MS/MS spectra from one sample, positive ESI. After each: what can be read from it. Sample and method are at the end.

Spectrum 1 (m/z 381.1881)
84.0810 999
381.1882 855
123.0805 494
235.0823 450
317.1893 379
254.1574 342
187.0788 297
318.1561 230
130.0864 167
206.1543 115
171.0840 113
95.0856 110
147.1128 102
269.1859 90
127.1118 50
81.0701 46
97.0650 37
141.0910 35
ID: Fragments with one fitting formula: 147.1128 C6H15N2O2+, 130.0864 C6H12NO2+, 123.0805 C8H11O+, 95.0856 C7H11+, 84.0810 C5H10N+. Commonly read as 84.0810 (lysine or pipecolate immonium), though other structures fit. Candidate ion formulas, none certain: C16H33N2O4S2+, score 0.18. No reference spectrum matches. tR 109 s.

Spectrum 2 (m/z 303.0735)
303.0736 999 C13H16KN2O4+ (precursor)
85.0286 455 C4H5O2+
172.0429 353
215.0852 171
130.0503 130 C5H8NO3+ (piece *C(CCC(N)=O)C(=O)O)
197.0748 99
257.0965 88
261.0896 87
244.0275 76
95.0854 75 C7H11+
84.0445 69 C4H6NO+
102.0913 62 C5H12NO+
60.0812 62 C3H10N+
245.1018 61
81.0701 60 C6H9+
144.1019 59 C7H14NO2+ loss of C6H2KNO2
198.0580 58
286.0378 56
ID: [M+K]+ of C13H16N2O4, probably Phenylacetylglutamine, NC(=O)CCC(NC(=O)Cc1ccccc1)C(=O)O. Likely class: Carboxylic acids and derivatives. Another ion of the same compound would help confirm this. tR 101 s.

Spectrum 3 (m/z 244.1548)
60.0449 999 C2H6NO+ loss of C10H16O3
244.1545 255 C12H22NO4+ (precursor)
86.0966 242 C5H12N+ loss of C7H10O4
130.0500 224 C5H8NO3+ loss of C7H14O
84.0446 211 C4H6NO+ loss of C8H16O3
164.0707 156 C9H10NO2+ loss of C3H12O2
96.0445 140 C5H6NO+ loss of C7H16O3
132.1020 131 C6H14NO2+ loss of C6H8O2
131.0492 118 C9H7O+ loss of C3H15NO3
197.1287 100
129.0657 92
103.0543 87 C8H7+ loss of C4H15NO4
147.0764 77
81.0701 75 C6H9+ loss of C6H13NO4
226.1438 68 C12H20NO3+ loss of H2O
107.0492 61 C7H7O+ loss of C5H15NO3
227.0851 47
208.1332 44 C12H18NO2+ loss of 2 H2O
ID: Tentative composition C12H22NO4+. tR 114 s.

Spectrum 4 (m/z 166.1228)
166.1228 999 C10H16NO+ (precursor)
96.0445 372 C5H6NO+ loss of C5H10
84.9599 69
80.0497 67 C5H6N+ loss of C5H10O
87.0442 65
136.0758 46 C8H10NO+ loss of C2H6
71.0859 43 C5H11+ loss of C5H5NO
107.0856 38 C8H11+ loss of C2H5NO
120.0810 30 C8H10N+ loss of C2H6O
139.0865 25
93.0700 20 C7H9+ loss of C3H7NO
121.1012 19 C9H13+ loss of CH3NO
138.0548 18
102.9703 17
121.0648 17 C8H9O+ loss of C2H7N
149.0962 15 C10H13O+ loss of NH3
79.0544 14
105.0701 12
ID: Tentative composition C10H16NO+. tR 107 s.

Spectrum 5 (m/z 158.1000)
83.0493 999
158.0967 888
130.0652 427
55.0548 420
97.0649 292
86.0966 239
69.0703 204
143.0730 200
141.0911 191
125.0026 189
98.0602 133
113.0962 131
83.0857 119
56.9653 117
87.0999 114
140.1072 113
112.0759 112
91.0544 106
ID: Fragments with one fitting formula: 86.0966 C5H12N+, 83.0857 C6H11+, 69.0703 C5H9+, 55.0548 C4H7+. Commonly read as 86.0966 (leucine or isoleucine immonium), though other structures fit. No confident formula. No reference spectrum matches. tR 113 s.

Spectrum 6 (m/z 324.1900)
163.0868 999 C9H11N2O+ loss of C7H15NO3
324.1919 647 C16H26N3O4+ (precursor)
85.0286 373 C4H5O2+
265.1183 369 C13H17N2O4+ loss of C3H9N
181.0973 360 C9H13N2O2+ loss of C7H13NO2
135.0918 351 C8H11N2+ loss of C8H15NO4
60.0813 195 C3H10N+
144.1021 115 C7H14NO2+ loss of C9H12N2O2
195.1129 108 C10H15N2O2+ loss of C6H11NO2
162.1127 69 C7H16NO3+ loss of C9H10N2O
148.0759 62 C9H10NO+ loss of C7H16N2O3
164.0906 34
221.1289 23
ID: Tentative composition C16H26N3O4+. tR 98 s.

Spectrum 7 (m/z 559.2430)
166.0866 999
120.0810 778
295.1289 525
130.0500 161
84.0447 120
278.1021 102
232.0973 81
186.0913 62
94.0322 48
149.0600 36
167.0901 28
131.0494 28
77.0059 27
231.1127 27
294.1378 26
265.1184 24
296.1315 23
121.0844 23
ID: Fragments with one fitting formula: 130.0500 C5H8NO3+, 120.0810 C8H10N+, 84.0447 C4H6NO+. Commonly read as 120.0810 (phenylalanine immonium), though other structures fit. No confident formula. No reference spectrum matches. tR 99 s.

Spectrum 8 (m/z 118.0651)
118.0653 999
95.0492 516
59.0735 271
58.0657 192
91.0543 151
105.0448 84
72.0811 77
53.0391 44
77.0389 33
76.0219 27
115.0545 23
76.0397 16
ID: The ion is C8H8N+. tR 106 s.

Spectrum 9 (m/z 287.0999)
287.1000 999 C13H16N2NaO4+ (precursor)
270.0735 200 C13H13NNaO4+ loss of NH3
123.0528 136 C4H8N2NaO+ loss of C9H8O3
124.0758 103 C7H10NO+ loss of C6H6NNaO3
199.0277 78
128.1071 64 C7H14NO+ loss of C6H2NNaO3
152.0319 63 C5H7NNaO3+ loss of C8H9NO
151.0479 58 C5H8N2NaO2+ loss of C8H8O2
169.0585 58 C5H10N2NaO3+ loss of C8H6O
99.0806 54 C6H11O+ loss of C7H5N2NaO3
262.9895 53
130.0499 42 C5H8NO3+ loss of C8H8NNaO
281.0000 42
181.0172 37
242.0787 37 C12H13NNaO3+ loss of CH3NO
147.0766 28 C5H11N2O3+ loss of C8H5NaO
141.0910 27 C8H13O2+ loss of C5H3N2NaO2
213.0784 26 C13H11NO2+•
ID: Tentatively Phenylacetylglutamine, NC(=O)CCC(NC(=O)Cc1ccccc1)C(=O)O (C13H16N2O4, [M+Na]+). tR 108 s.
Candidates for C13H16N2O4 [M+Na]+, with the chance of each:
- 0.50 Phenylacetylglutamine, NC(=O)CCC(NC(=O)Cc1ccccc1)C(=O)O
- 0.50 other

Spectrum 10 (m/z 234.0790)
132.0114 999 C4H6NO2S+ loss of C5H10O2
164.0377 846 C5H10NO3S+ loss of C4H6O
217.1338 766
148.0791 737 C6H14NOS+ loss of C3H2O3
146.0271 567 C5H8NO2S+ loss of C4H8O2
174.0221 445 C6H8NO3S+ loss of C3H8O
192.0326 429 C6H10NO4S+ loss of C3H6
78.0375 418 C2H8NS+ loss of C7H8O4
71.0495 335 C4H7O+ loss of C5H9NO3S
147.0110 312 C5H7O3S+ loss of C4H9NO
61.0111 268 C2H5S+ loss of C7H11NO4
114.0914 264 C6H12NO+ loss of C3H4O3S
81.0337 214 C5H5O+ loss of C4H11NO3S
234.0751 206
87.0078 201 C3H3O3+ loss of C6H13NOS
152.0710 182 C8H10NO2+ loss of CH6O2S
125.0233 173 C6H5O3+ loss of C3H11NOS
216.0688 162 C9H14NO3S+ loss of H2O
ID: Likely formula C9H15NO4S ([M+H]+, ion C9H16NO4S+). tR 110 s.
Candidates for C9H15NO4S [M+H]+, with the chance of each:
- 0.26 CC(C)C(=O)NCCSC(=O)CC(=O)O
- 0.03 CCCC(=O)NCCSC(=O)CC(=O)O (in silico)
- 0.71 other

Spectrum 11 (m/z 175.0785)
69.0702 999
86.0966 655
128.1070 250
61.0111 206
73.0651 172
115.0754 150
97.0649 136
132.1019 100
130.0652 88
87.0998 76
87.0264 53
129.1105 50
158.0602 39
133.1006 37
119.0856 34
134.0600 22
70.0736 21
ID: Fragments with one fitting formula: 115.0754 C6H11O2+, 97.0649 C6H9O+, 73.0651 C4H9O+, 69.0702 C5H9+. No confident formula. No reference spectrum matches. tR 111 s.

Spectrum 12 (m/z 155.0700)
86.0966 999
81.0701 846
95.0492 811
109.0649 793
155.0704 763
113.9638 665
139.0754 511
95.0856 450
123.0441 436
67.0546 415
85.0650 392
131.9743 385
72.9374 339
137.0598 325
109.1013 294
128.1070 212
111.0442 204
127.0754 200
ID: Mass differences fit CH4O to 123.0441, CH2O2 to 109.0649, C2H4O2 to 95.0492, C2H2O3 to 81.0701. Fragments with one fitting formula: 127.0754 C7H11O2+, 123.0441 C7H7O2+, 111.0442 C6H7O2+, 109.0649 C7H9O+, 95.0856 C7H11+, 95.0492 C6H7O+, 85.0650 C5H9O+, 81.0701 C6H9+, 67.0546 C5H7+. No confident formula. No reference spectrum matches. tR 110 s.

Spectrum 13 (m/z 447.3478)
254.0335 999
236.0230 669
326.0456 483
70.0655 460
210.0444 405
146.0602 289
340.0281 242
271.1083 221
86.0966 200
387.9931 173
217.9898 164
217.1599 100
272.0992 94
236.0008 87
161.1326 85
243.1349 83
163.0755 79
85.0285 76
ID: Fragments with one fitting formula: 161.1326 C12H17+, 86.0966 C5H12N+, 85.0285 C4H5O2+, 70.0655 C4H8N+. Commonly read as 86.0966 (leucine or isoleucine immonium), 70.0655 (proline immonium), though other structures fit. No confident formula. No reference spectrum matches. tR 113 s.

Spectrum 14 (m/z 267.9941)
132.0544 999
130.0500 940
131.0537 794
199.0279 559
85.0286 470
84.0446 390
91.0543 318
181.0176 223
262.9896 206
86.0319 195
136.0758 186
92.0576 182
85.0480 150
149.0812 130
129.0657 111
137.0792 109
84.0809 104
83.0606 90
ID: Likely metal adduct ion. This scan alone may not settle the call. tR 111 s.

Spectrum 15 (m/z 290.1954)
87.0806 999 C5H11O+
290.1959 657 C14H28NO5+ (precursor)
59.0497 327 C3H7O+
86.0966 208 C5H12N+
60.0813 98 C3H10N+
85.0286 92 C4H5O2+
132.1020 76 C6H14NO2+ loss of C8H14O3
88.0395 51 C3H6NO2+
70.0291 42 C3H4NO+
130.0500 29
144.1021 28
201.1237 27
158.0453 26
145.0498 21
ID: A weak lead: CAR 7:0;O, C14H27NO5, [M+H]+. This scan alone may not settle the call. tR 109 s.

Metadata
Organism: Homo sapiens
MS platform: Q Exactive
Extract: methanol
Clinical group: healthy
Material: urine
Method: C18 positive ESI, Q Exactive
Title: Amerindians UrbanizationGradient
Keywords: feces, urine, skin, urban
